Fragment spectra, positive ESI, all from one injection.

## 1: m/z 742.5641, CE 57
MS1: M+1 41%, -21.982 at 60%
184.0708[1.00] = C5H15NO4P+
124.9974[0.20]
107.0831[0.03]
104.1059[0.05] = C5H14NO+
Call: Ion C42H81NO7P+, likely [M+H]+ of C42H80NO7P; structure open. Likely class: Glycerophospholipids. RT = 11.6 min

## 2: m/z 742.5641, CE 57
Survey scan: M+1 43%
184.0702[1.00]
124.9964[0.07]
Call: Ion formula probably C42H81NO7P+. A better scan would help confirm this. RT = 11.2 min

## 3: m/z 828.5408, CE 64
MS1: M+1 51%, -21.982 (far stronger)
641.0216[0.11]
506.3398[0.04]
430.3261[0.05]
403.3038[0.03]
379.2285[0.05]
265.2686[0.04]
227.1943[0.07]
184.0701[1.00]
163.0086[0.16]
162.9376[0.06]
129.1004[0.04]
124.9985[0.24]
109.0997[0.14] = C8H13+
104.1027[0.05]
Call: Ion formula probably C46H80NNaO8P+. This ion alone may not settle the call. RT = 11.0 min

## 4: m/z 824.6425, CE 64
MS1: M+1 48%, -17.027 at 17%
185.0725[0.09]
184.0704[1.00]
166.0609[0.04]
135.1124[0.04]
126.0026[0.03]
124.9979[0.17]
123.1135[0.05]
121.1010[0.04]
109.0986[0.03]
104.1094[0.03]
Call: Ion formula probably C48H89NO7P+. What was isolated is the M+2 isotope of that ion. RT = 11.8 min

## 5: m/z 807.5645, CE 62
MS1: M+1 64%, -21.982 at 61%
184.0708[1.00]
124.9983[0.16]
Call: Probably PC 38:6, C46H80NO8P, as [M+H]+. What was isolated is the M+1 isotope of that ion. RT = 11.0 min

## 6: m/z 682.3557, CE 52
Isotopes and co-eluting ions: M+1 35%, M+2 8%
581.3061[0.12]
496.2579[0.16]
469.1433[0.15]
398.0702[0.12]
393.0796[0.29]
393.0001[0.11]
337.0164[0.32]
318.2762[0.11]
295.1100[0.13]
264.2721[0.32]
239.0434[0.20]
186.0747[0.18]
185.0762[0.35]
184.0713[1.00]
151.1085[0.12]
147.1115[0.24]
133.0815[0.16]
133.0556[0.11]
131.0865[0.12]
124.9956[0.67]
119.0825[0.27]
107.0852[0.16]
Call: Low-mass fragments fit 147.1115 C6H15N2O2+, 107.0852 C8H11+. RT = 10.8 min

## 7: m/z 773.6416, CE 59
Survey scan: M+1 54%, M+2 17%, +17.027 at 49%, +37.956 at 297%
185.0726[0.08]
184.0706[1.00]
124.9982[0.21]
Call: Ion formula C44H90N2O6P+; adduct and structure open. RT = 11.8 min

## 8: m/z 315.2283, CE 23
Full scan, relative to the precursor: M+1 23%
315.2262[0.06] = C21H31O2+ precursor
279.2029[0.04]
273.2216[0.04]
258.1927[0.06]
237.1498[0.04]
227.1744[0.04]
187.1405[0.05]
177.1215[0.04]
164.1132[0.05]
163.1115[0.09]
161.1307[0.05] = C12H17+
160.1157[0.08]
149.0932[0.05]
147.1150[0.04] = C11H15+
145.0962[0.09]
143.0827[0.04]
133.0999[0.06] = C10H13+
123.0785[0.06] = C8H11O+
119.0820[0.05]
109.0631[1.00] = C7H9O+
107.0831[0.06]
105.0673[0.05]
Call: Ion formula C21H31O2+; adduct and structure open. A better scan would help confirm this. RT = 10.9 min

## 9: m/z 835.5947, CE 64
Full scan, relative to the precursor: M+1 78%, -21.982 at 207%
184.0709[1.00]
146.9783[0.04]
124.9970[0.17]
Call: A weak lead: PC 40:6, C48H84NO8P, [M+H]+. What was isolated is the M+1 isotope of that ion. RT = 11.5 min

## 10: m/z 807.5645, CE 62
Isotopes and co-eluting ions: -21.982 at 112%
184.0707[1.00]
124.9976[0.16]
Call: Ion formula C46H81NO8P+; adduct and structure open. Likely class: Glycerophospholipids. What was isolated is the M+1 isotope of that ion. RT = 11.2 min

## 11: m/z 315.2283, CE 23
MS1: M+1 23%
315.2263[0.17] = C21H31O2+ precursor
297.2137[0.05]
279.2030[0.08]
257.1887[0.04]
242.1406[0.03]
241.0900[0.04]
239.1810[0.04]
229.1517[0.03]
201.1576[0.05]
189.1230[0.07]
187.1455[0.05] = C14H19+
177.1236[0.06]
173.1302[0.04] = C13H17+
155.0870[0.05]
146.1033[0.04]
135.0777[0.04]
123.0785[0.05] = C8H11O+
121.1011[0.08] = C9H13+
119.0825[0.09]
109.0998[0.06] = C8H13+
109.0633[1.00] = C7H9O+
107.0844[0.05] = C8H11+
Call: Tentatively progesterone, CC(=O)C1CCC2C3CCC4=CC(=O)CCC4(C)C3CCC12C or a related isomer (C21H30O2, [M+H]+). Likely class: Steroids and steroid derivatives. A better scan would help confirm this. RT = 12.0 min.
Structure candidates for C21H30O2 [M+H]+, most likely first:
- 0.47 progesterone, CC(=O)C1CCC2C3CCC4=CC(=O)CCC4(C)C3CCC12C
- 0.14 CC(=O)C1CCC2C1CCC1(C)C2CCC2=CC(=O)CCC21C
- 0.09 C=C1CCC(O)CC1=CC=C1CCCC2(C)C(C(C)=O)CCC12
- 0.05 CC(C)C12CCC3C(CCC4=CC(=O)CCC43C)C1CCC2=O
- 0.03 CC(=O)C1CCC2C3CCC4=CCC(=O)CC4(C)C3CCC12C
- 0.22 something else

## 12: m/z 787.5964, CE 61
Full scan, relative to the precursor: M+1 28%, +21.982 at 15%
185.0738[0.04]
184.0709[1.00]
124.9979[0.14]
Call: Ion formula probably C44H85NO8P+. Likely class: Glycerophospholipids. What was isolated is the M+1 isotope of that ion. RT = 11.3 min

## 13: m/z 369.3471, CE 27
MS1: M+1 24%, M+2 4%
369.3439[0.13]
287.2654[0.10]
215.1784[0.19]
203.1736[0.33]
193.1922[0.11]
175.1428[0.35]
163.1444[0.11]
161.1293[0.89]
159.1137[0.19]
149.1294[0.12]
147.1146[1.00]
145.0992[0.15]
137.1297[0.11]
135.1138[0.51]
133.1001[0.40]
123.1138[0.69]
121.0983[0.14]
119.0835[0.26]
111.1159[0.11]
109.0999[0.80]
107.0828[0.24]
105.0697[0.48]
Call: Ion formula probably C27H45+. Much of the strong signal is not assigned to this ion. RT = 11.7 min

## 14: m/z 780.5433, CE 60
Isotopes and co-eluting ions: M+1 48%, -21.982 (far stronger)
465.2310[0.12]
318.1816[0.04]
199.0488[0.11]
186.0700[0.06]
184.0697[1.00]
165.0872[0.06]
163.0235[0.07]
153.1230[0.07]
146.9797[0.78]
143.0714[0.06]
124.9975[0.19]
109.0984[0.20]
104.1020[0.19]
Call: Ion formula probably C44H79NO8P+. A better scan would help confirm this. RT = 11.4 min

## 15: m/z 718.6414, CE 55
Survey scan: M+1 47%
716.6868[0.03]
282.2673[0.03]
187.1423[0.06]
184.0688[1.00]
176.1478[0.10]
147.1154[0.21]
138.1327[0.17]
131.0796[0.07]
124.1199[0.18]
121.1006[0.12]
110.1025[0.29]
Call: Ion formula probably C49H84NO2+. A better scan would help confirm this. Much of the strong signal is not assigned to this ion. RT = 11.8 min

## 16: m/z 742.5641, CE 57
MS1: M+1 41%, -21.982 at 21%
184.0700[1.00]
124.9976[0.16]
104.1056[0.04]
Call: Ion formula probably C42H81NO7P+. A better scan would help confirm this. RT = 11.3 min

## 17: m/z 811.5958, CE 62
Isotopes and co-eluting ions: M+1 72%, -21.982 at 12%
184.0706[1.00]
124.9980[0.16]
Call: Ion formula C46H85NO8P+; adduct and structure open. What was isolated is the M+1 isotope of that ion. RT = 11.4 min

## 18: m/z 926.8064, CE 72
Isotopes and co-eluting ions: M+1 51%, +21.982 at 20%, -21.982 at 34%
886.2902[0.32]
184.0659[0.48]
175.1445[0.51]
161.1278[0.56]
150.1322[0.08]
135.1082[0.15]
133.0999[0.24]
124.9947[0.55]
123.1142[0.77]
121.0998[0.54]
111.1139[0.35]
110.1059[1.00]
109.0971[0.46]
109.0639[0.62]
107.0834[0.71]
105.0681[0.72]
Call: Ion formula C59H108NO6+; adduct and structure open. Much of the strong signal is not assigned to this ion. RT = 11.8 min

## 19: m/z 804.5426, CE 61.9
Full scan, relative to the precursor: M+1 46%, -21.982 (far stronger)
478.3227[0.06] = C24H49NO6P+
323.2014[0.05]
283.2599[0.05] = C18H35O2+
264.2631[0.16]
234.9984[0.07] = C7H8O7P+
184.0707[1.00] = C5H15NO4P+
169.0030[0.05] = C7H6O3P+
162.9418[0.12] = C3O6P+
146.9809[0.20]
146.9506[0.05]
145.0947[0.06]
136.9849[0.04]
125.9972[0.08]
124.9966[0.21]
Call: Probably PC 38:7, C46H78NO8P, as [M+H]+. A better scan would help confirm this. RT = 11.1 min

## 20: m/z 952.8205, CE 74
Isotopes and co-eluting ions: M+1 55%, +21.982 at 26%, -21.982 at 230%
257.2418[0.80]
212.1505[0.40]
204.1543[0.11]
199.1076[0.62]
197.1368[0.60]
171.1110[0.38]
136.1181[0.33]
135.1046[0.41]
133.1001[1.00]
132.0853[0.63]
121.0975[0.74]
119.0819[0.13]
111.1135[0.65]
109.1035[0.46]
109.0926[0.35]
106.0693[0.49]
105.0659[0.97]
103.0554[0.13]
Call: Ion formula probably C59H111NNaO6+. This ion alone may not settle the call. RT = 11.9 min

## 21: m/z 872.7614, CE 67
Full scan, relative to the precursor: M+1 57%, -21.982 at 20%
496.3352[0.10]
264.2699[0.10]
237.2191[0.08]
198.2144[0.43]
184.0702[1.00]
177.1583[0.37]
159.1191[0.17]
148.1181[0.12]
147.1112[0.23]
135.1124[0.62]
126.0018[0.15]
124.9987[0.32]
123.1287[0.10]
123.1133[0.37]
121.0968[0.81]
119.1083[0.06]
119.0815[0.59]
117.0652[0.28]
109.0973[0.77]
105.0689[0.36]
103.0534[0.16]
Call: Low-mass fragments fit 147.1112 C6H15N2O2+, 105.0689 C8H9+, 103.0534 C8H7+. RT = 11.9 min

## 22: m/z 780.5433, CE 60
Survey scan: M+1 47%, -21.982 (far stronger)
264.2699[0.13]
184.0706[1.00] = C9H12O4+•
184.0470[0.10]
166.0595[0.08]
163.0165[0.10]
161.1242[0.06]
146.9780[0.54]
124.9979[0.34] = C2H6O4P+
117.0650[0.04]
109.0899[0.08]
Call: Ion formula probably C44H79NO8P+. RT = 11.2 min

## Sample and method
Species: Homo sapiens
Instrument: Agilent 6550 QTOF
Material: follicular fluid
Method: RPLC positive mode
Sample: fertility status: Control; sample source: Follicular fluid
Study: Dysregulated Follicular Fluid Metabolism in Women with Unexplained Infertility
